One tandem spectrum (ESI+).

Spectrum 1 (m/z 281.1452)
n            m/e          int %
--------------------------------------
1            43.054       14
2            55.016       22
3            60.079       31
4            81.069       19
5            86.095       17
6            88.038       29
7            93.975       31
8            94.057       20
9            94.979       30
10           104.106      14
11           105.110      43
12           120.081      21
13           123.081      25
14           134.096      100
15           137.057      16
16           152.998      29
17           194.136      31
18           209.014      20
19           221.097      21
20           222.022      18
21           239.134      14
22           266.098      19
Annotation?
Losses from the precursor: C2H2O to 239.134. Fragments with one fitting formula: 104.106 C5H14NO+, 88.038 C3H6NO2+, 86.095 C5H12N+, 81.069 C6H9+, 43.054 C3H7+.

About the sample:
Organism: Homo sapiens
MS platform: 6545 Q-TOF LC/MS
Project: Metabolomics Workbench ST001753 - GNPS Modifying Chromatography Conditions for Improved Unknown Feature Identification in Untargeted Metabolomics
MassIVE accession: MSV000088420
